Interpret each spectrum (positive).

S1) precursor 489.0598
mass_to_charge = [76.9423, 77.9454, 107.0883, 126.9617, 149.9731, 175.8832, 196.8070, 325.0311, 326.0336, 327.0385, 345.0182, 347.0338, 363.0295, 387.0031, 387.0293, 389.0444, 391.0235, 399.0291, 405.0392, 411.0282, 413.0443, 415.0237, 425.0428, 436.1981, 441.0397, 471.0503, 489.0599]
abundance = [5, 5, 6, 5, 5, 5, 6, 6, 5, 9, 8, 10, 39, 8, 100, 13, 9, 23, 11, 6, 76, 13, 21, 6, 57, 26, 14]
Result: Precursor loses H2O to 471.0503. Candidate ion formulas, none certain: C21H17N2O10S+ 0.22. Retention 8.6 min.

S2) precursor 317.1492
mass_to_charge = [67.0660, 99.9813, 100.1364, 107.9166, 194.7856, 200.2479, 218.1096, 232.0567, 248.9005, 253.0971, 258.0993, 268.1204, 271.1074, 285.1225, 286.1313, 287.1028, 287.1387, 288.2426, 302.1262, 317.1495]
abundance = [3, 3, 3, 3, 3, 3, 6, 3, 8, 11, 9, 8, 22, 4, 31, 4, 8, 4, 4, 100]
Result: Precursor loses CH2O to 287.1387, C2H6O to 271.1074. Retention 8.7 min.

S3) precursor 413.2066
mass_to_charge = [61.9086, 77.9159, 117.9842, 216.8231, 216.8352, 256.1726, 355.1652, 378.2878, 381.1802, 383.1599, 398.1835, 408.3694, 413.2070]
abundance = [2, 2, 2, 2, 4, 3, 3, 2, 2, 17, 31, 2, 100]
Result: Tentative composition C23H29N2O5+. Retention 8.7 min.
Structure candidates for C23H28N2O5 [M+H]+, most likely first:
- Gardneramine, COCC=C1CN2C3CC45C(=Nc6c(OC)cc(OC)c(OC)c64)OCC3C1CC25, p=0.31
- Gardneramin, COCC=C1CN2C3CC45C(=Nc6cc(OC)c(OC)c(OC)c64)OCC3C1CC25, p=0.18
- other, p=0.51

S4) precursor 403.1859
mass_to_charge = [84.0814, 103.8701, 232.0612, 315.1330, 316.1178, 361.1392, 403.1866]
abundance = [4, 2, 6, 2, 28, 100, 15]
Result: Precursor loses C3H6 to 361.1392. Candidate ion formulas, none certain: C21H27N2O6+ 0.70. The first would be C21H26N2O6 as [M+H]+. Retention 8.7 min.

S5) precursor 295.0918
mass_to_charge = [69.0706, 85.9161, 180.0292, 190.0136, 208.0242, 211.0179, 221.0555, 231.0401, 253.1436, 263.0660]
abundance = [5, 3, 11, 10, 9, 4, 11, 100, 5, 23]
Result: Precursor loses CH4O to 263.0660. Small ions: 69.0706 C5H9+. Candidate ion formulas, none certain: C13H15N2O6+ 0.79. The first would be C13H14N2O6 as [M+H]+. Retention 8.8 min.

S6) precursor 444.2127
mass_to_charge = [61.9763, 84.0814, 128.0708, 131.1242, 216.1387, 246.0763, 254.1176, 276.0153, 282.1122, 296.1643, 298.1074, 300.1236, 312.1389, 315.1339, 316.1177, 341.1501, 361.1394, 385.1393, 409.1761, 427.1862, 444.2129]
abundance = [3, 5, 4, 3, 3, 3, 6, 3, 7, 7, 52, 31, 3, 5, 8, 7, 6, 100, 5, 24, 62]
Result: Precursor loses C3H9N to 385.1393. Tentative composition C23H30N3O6+. Retention 8.8 min.

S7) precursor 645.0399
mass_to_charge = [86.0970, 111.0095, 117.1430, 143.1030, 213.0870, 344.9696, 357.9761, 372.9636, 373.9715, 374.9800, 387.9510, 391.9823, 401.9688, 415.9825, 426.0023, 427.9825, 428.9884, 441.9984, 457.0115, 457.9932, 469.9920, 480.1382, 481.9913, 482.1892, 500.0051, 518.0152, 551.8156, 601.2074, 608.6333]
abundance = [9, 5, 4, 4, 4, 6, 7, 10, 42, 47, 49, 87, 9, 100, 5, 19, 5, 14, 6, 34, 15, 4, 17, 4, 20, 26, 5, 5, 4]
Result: Likely inorganic or metal-containing ion. Retention 8.9 min.

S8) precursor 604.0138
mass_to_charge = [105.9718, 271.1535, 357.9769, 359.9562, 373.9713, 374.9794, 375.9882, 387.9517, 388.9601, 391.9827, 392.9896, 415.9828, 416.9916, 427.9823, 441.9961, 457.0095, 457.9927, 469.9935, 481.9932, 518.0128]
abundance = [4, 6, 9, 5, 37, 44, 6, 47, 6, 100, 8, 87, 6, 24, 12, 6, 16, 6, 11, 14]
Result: Likely inorganic or metal-containing ion. Retention 8.9 min.

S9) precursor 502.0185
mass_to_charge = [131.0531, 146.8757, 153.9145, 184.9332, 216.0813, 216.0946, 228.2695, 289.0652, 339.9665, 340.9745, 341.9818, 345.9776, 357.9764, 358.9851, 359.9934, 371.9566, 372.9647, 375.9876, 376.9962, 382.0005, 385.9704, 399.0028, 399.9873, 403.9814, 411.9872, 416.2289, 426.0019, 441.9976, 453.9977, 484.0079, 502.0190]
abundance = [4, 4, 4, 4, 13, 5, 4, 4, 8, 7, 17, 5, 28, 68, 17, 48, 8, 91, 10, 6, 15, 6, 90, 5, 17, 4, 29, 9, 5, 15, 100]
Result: Likely inorganic or metal-containing ion. Retention 9.0 min.

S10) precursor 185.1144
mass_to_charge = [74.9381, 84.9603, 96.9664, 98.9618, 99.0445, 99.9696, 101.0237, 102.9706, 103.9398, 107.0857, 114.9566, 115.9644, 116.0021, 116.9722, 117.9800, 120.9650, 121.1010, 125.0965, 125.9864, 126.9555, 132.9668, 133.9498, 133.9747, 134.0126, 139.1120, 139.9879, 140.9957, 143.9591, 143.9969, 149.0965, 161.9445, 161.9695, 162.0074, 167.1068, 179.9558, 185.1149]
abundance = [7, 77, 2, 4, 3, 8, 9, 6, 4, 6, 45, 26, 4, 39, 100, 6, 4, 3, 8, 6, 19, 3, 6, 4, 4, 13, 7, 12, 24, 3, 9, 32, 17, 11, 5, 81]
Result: Likely inorganic or metal-containing ion. Retention 9.0 min.

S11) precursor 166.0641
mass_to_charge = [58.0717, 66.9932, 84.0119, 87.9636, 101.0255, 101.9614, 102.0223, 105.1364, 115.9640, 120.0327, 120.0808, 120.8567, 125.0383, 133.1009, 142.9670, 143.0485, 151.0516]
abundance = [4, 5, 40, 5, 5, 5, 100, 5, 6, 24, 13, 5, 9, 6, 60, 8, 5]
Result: No confident match or formula. Retention 9.1 min.

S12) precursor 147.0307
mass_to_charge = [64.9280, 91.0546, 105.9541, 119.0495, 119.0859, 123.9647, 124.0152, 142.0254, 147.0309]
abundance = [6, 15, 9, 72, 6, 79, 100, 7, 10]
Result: Not annotated. Retention 9.2 min.

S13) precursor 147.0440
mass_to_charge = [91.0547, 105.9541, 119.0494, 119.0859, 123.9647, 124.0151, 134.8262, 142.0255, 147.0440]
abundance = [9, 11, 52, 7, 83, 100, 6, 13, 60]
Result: Precursor loses CO to 119.0494. The ion is C9H7O2+. Some main peaks are unassigned, so the spectrum may be mixed. Retention 9.3 min.

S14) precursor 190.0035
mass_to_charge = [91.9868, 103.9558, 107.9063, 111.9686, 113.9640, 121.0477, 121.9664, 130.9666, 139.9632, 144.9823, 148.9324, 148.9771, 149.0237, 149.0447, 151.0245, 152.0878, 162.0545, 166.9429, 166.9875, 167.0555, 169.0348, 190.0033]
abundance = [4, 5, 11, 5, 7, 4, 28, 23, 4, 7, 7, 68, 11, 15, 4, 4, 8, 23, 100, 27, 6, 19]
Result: Likely inorganic or metal-containing ion. Retention 9.3 min.

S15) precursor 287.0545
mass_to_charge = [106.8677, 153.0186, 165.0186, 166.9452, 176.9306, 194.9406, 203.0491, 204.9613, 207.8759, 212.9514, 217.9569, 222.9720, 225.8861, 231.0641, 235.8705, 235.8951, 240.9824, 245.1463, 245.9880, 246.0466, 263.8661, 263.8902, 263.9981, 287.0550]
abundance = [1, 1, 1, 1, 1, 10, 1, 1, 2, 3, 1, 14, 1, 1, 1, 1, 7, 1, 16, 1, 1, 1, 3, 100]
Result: Likely inorganic or metal-containing ion. Retention 9.3 min.

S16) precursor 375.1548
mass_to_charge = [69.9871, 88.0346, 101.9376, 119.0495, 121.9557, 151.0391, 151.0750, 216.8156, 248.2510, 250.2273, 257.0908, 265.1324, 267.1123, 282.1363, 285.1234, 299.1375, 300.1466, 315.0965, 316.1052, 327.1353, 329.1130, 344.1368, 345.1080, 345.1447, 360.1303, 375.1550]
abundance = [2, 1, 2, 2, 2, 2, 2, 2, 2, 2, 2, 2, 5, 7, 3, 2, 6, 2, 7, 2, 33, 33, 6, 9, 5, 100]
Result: Precursor loses CH2O to 345.1447, C2H6O to 329.1130. Candidate ion formulas, none certain: C19H23N2O6+ 0.73. The first would be C19H22N2O6 as [M+H]+. Retention 9.4 min.

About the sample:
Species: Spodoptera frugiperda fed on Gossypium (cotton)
Instrument: Q Exactive
Preparation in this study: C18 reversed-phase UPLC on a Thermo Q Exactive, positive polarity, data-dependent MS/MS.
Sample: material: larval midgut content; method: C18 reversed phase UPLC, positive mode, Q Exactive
Data set: Massive Cotton pos gutcontent faeces
